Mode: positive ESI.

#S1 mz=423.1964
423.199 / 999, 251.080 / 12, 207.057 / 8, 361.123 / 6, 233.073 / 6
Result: Tentative composition C17H36KO9+. Another ion of the same compound would help confirm this. Retention time: 2.4 min.

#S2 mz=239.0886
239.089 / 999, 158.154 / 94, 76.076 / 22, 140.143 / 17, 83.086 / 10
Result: Composition C10H16NaO5+; not identified further. Another ion of the same compound would help confirm this. Retention time: 2.4 min.

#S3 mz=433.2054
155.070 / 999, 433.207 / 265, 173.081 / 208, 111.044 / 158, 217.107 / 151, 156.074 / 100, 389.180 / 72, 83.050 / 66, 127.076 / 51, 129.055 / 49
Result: [M+H]+ of C20H32O10; best candidate, uncertain: 1,4,7,14,17,20-hexaoxacyclohexacosane-8,13,21,26-tetrone, O=C1CCCCC(=O)OCCOCCOC(=O)CCCCC(=O)OCCOCCO1. Likely class: Carboxylic acids and derivatives. Estimated probability 0.67. Retention time: 2.4 min.
Peaks: m/z 83.050 C5H7O+ | m/z 111.044 C6H7O2+ | m/z 127.076 C7H11O2+ | m/z 129.055 C6H9O3+ | m/z 173.081 C8H13O4+ | m/z 217.107 C10H17O5+ | m/z 389.180 C18H29O9+ loss of C2H4O | m/z 433.207 C20H33O10+ (precursor)
Chance of each structure for C20H32O10 [M+H]+: 1,4,7,14,17,20-hexaoxacyclohexacosane-8,13,21,26-tetrone, O=C1CCCCC(=O)OCCOCCOC(=O)CCCCC(=O)OCCOCCO1 0.67 | something else 0.33

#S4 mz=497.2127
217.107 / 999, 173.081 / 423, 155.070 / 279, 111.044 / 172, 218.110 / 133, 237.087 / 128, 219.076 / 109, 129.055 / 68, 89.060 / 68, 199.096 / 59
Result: By mass alone: 89.060 C4H9O2+. Retention time: 2.4 min.

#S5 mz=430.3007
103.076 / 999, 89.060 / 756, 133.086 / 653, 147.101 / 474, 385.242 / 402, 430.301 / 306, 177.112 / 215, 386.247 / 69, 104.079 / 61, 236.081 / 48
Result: Precursor loses C2H7N to 385.242. By mass alone: 89.060 C4H9O2+. Retention time: 2.4 min.

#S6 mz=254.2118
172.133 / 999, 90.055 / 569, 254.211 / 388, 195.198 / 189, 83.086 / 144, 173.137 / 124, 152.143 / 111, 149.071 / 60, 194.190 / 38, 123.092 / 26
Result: Tentative composition C15H28NO2+. Estimated probability 0.55. Retention time: 2.4 min.
Peaks: m/z 83.086 C6H11+ | m/z 90.055 C3H8NO2+ | m/z 152.143 C10H18N+ | m/z 172.133 C9H18NO2+ loss of C6H10 | m/z 254.211 C15H28NO2+ (precursor)

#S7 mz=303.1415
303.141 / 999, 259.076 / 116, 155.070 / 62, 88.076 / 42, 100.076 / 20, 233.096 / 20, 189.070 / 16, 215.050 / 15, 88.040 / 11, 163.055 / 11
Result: Composition C12H24NaO7+; not identified further. Another ion of the same compound would help confirm this. Retention time: 2.4 min.

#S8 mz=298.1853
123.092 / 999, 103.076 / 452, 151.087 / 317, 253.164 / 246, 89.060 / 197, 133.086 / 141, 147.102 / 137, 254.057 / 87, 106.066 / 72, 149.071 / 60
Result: Tentative composition C12H28NO7+. This scan alone may not settle the call. Some main peaks are unassigned, so the spectrum may be mixed. Retention time: 2.4 min.

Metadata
Sample origin: Homo sapiens
Instrument: Q Exactive
Preparation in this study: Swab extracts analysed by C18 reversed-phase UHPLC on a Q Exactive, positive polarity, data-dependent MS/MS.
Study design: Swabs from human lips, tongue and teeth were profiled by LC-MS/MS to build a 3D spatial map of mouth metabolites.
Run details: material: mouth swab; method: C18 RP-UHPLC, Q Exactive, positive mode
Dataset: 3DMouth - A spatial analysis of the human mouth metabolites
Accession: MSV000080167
